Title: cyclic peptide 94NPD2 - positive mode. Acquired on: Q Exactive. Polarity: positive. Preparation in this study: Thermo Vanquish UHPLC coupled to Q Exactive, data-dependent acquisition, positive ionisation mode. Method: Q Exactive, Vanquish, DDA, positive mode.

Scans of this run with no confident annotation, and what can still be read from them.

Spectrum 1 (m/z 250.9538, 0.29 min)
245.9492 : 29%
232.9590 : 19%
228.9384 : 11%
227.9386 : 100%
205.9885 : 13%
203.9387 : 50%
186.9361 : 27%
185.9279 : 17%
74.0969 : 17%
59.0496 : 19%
Reads as inorganic or metal-containing ion.

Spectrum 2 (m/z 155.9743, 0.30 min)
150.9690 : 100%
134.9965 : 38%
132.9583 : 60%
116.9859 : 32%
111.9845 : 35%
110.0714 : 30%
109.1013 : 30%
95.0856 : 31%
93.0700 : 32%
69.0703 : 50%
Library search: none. Formula: undetermined. Mass differences fit CO2 to 111.9845.

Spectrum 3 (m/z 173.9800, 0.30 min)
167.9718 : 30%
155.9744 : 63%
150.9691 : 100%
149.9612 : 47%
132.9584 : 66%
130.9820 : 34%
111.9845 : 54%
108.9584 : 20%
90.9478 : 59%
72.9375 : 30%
Reads as inorganic or metal-containing ion.

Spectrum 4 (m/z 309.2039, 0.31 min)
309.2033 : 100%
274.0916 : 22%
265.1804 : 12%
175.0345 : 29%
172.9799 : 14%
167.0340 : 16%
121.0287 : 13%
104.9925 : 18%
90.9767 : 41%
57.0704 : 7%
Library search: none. Formula: undetermined. Fragments with one fitting formula: 57.0704 C4H9+.

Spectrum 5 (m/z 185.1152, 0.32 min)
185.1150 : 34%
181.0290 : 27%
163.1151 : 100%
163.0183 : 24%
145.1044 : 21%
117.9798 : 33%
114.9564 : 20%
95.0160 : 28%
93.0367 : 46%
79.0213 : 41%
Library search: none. Formula: undetermined.

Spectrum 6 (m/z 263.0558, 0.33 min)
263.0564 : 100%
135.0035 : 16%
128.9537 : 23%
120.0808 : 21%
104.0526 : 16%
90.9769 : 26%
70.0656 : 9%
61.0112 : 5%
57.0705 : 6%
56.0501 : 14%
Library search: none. Formula: undetermined. Fragments with one fitting formula: 70.0656 C4H8N+, 57.0705 C4H9+, 56.0501 C3H6N+. Possible markers: 70.0656 (proline immonium).

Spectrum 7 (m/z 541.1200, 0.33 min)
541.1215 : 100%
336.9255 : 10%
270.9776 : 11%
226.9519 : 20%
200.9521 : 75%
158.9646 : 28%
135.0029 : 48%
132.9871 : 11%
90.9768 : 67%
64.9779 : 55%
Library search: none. Formula: undetermined.

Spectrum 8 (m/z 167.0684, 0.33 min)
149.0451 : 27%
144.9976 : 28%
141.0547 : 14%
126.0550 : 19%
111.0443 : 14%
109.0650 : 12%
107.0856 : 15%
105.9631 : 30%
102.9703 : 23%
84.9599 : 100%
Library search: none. Formula: undetermined. Fragments with one fitting formula: 107.0856 C8H11+.

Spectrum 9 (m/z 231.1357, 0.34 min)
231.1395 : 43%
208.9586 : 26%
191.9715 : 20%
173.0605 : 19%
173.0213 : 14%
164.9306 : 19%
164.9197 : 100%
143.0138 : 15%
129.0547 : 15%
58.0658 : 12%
Tentative composition C13H20NaO2+. This ion alone may not settle the call. Some main peaks are unassigned, so the spectrum may be mixed.

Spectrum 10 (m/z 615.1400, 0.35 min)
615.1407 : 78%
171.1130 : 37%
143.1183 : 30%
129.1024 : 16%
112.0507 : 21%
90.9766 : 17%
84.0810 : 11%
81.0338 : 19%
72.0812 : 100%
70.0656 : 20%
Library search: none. Formula: undetermined. Fragments with one fitting formula: 143.1183 C7H15N2O+, 84.0810 C5H10N+, 81.0338 C5H5O+, 72.0812 C4H10N+, 70.0656 C4H8N+. Possible markers: 70.0656 (proline immonium).

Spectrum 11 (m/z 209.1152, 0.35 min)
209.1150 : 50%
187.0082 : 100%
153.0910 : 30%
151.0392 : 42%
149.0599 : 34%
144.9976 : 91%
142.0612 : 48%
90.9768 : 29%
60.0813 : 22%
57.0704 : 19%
Tentative composition C10H18NaO3+. This spectrum alone may not be enough to confirm it.

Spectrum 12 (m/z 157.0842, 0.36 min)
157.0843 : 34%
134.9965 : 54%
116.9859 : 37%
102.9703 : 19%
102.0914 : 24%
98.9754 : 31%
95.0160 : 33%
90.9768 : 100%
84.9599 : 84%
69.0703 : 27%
Tentative composition C6H14NaO3+. This spectrum alone may not be enough to confirm it. Some main peaks are unassigned, so the spectrum may be mixed.

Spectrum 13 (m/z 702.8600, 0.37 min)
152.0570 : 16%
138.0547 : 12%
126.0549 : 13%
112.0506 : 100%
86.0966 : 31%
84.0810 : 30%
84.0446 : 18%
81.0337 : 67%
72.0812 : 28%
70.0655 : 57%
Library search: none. Formula: undetermined. Fragments with one fitting formula: 86.0966 C5H12N+, 84.0810 C5H10N+, 84.0446 C4H6NO+, 72.0812 C4H10N+, 70.0655 C4H8N+. Possible markers: 86.0966 (leucine or isoleucine immonium), 84.0810 (lysine or pipecolate immonium), 84.0446 (glutamate or glutamine fragment).

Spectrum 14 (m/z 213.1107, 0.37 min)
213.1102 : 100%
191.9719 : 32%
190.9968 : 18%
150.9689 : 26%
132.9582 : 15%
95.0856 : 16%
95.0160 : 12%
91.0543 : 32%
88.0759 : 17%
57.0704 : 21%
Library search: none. Formula: undetermined. Fragments with one fitting formula: 95.0856 C7H11+, 91.0543 C7H7+, 88.0759 C4H10NO+, 57.0704 C4H9+. Possible markers: 91.0543 (benzyl or tropylium).

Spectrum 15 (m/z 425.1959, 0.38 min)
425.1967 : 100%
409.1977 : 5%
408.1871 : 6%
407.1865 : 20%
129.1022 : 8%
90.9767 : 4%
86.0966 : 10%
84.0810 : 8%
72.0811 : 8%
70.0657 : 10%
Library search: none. Formula: undetermined. Mass differences fit H2O to 407.1865. Fragments with one fitting formula: 86.0966 C5H12N+, 84.0810 C5H10N+, 72.0811 C4H10N+, 70.0657 C4H8N+. Possible markers: 86.0966 (leucine or isoleucine immonium), 84.0810 (lysine or pipecolate immonium), 70.0657 (proline immonium).

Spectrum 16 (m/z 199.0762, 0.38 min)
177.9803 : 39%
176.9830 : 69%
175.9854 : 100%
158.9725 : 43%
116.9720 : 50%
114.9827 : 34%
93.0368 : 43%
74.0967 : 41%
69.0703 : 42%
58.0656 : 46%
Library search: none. Formula: undetermined. Fragments with one fitting formula: 74.0967 C4H12N+, 58.0656 C3H8N+.

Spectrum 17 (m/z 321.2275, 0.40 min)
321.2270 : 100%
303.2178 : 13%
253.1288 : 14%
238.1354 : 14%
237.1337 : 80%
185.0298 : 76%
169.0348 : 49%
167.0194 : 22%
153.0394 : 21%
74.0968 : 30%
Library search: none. Formula: undetermined. Mass differences fit H2O to 303.2178. Fragments with one fitting formula: 74.0968 C4H12N+.

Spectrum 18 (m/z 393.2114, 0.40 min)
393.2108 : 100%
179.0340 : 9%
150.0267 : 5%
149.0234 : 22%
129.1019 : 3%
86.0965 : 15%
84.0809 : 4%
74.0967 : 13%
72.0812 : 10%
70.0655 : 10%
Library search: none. Formula: undetermined. Fragments with one fitting formula: 86.0965 C5H12N+, 84.0809 C5H10N+, 74.0967 C4H12N+, 72.0812 C4H10N+, 70.0655 C4H8N+. Possible markers: 86.0965 (leucine or isoleucine immonium), 84.0809 (lysine or pipecolate immonium), 70.0655 (proline immonium).

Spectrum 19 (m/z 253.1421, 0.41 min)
253.1427 : 86% "precursor"
213.9229 : 60%
197.1174 : 100% "C11H17O3+ loss of C3H4O"
195.1379 : 37% "C12H19O2+ loss of C2H2O2"
171.0144 : 52%
141.0549 : 57% "C7H9O3+ loss of C7H12O"
109.1015 : 31% "C8H13+ loss of C6H8O4"
81.0700 : 34% "C6H9+ loss of C8H12O4"
69.0702 : 33% "C5H9+ loss of C9H12O4"
57.0704 : 82% "C4H9+ loss of C10H12O4"
Tentative composition C14H21O4+. This spectrum alone may not be enough to confirm it.

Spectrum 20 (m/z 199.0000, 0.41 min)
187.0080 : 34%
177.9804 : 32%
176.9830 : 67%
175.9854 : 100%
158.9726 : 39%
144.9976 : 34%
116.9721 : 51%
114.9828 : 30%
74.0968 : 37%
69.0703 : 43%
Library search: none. Formula: undetermined.

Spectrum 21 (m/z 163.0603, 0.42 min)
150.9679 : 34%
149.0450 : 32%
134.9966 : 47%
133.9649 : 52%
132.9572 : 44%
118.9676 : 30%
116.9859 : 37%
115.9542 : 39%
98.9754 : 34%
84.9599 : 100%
Tentative composition C6H11O5+. This spectrum alone may not be enough to confirm it. Some main peaks are unassigned, so the spectrum may be mixed.

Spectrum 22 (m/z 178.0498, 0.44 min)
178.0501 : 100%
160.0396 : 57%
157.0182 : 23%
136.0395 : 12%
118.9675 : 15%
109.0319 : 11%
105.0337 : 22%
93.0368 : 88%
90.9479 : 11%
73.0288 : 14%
Ion C9H8NO3+, likely [M+H]+ of C9H7NO3; structure open.

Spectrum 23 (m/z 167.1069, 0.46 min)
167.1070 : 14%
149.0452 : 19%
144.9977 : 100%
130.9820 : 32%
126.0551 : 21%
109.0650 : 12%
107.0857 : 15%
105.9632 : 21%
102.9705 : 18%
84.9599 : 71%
Composition C10H15O2+; not identified further. Some main peaks are unassigned, so the spectrum may be mixed.

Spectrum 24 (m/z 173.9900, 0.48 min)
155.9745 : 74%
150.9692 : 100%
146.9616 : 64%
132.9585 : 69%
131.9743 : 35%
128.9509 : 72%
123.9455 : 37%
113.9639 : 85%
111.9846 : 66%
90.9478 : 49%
Reads as inorganic or metal-containing ion.

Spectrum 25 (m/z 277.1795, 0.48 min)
277.1799 : 52% "precursor"
261.1848 : 11%
248.9402 : 11%
235.1694 : 28% "C15H23O2+ loss of C2H2O"
221.1187 : 18% "C13H17O3+ loss of C4H8"
196.0199 : 11%
179.1068 : 11% "C11H15O2+ loss of C6H10O"
149.0237 : 100% "C8H5O3+ loss of C9H20"
84.9600 : 11%
57.0704 : 41% "C4H9+"
Ion C17H25O3+, likely [M+H]+ of C17H24O3; structure open.

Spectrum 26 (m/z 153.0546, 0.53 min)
153.0550 : 33% "precursor"
130.9820 : 67%
125.0599 : 68% "C7H9O2+ loss of CO"
111.0442 : 100% "C6H7O2+ loss of C2H2O"
109.1014 : 25%
109.0650 : 17% "C7H9O+ loss of CO2"
107.0856 : 19%
95.0493 : 16% "C6H7O+ loss of C2H2O2"
81.0702 : 16% "C6H9+ loss of C2O3"
67.0547 : 17% "C5H7+ loss of C3H2O3"
Ion C8H9O3+, likely [M+H]+ of C8H8O3; structure open.
Possible structures for C8H8O3 [M+H]+ (probability): Vanillin, COc1cc(C=O)ccc1O, p=0.08; Ortho-Vanillin, COc1cccc(C=O)c1O, p=0.05; not listed, p=0.87

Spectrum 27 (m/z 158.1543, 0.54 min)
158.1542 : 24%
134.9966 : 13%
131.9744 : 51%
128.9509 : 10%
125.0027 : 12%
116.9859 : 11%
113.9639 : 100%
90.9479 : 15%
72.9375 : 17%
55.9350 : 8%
Tentative composition C9H20NO+. This spectrum alone may not be enough to confirm it. Some main peaks are unassigned, so the spectrum may be mixed.

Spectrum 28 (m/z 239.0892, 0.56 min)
239.0908 : 100% "precursor"
225.0434 : 34%
172.9934 : 21%
163.0753 : 25% "C10H11O2+ loss of H5NaO3"
133.0859 : 20% "C6H13O3+ loss of C4H3NaO2"
109.1014 : 21% "C8H13+ loss of C2H3NaO5"
105.0338 : 23% "C7H5O+ loss of C3H11NaO4"
95.0856 : 27% "C7H11+ loss of C3H5NaO5"
89.0600 : 58% "C4H9O2+ loss of C6H7NaO3"
57.0705 : 41% "C4H9+ loss of C6H7NaO5"
Tentative composition C10H16NaO5+.

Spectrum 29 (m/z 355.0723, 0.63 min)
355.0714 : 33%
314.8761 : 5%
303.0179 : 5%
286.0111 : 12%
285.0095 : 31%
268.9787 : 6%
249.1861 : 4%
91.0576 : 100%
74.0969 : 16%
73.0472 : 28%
Reads as siloxane background ion.

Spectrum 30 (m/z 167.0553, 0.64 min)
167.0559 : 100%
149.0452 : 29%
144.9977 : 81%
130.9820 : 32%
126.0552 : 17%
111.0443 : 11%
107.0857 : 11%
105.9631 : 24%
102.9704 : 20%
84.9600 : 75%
Tentative composition C6H7N4O2+. This spectrum alone may not be enough to confirm it. Some main peaks are unassigned, so the spectrum may be mixed.

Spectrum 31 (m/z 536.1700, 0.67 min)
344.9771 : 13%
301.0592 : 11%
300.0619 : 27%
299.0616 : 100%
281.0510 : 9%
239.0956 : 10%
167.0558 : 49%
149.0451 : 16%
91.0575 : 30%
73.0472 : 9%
Reads as siloxane background ion.

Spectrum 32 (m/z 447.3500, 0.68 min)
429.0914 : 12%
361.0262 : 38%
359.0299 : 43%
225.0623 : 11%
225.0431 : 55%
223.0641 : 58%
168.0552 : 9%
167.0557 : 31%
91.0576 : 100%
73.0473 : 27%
Reads as siloxane background ion.

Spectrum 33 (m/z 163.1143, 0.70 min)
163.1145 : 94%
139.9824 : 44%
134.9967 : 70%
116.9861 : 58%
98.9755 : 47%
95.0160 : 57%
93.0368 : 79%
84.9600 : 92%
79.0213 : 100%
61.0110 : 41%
Tentative composition C8H19OS+. This spectrum alone may not be enough to confirm it. Some main peaks are unassigned, so the spectrum may be mixed.

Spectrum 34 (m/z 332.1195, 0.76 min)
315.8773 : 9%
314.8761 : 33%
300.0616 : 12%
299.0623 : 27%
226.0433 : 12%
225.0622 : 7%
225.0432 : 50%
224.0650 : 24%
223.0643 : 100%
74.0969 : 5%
Reads as siloxane background ion.
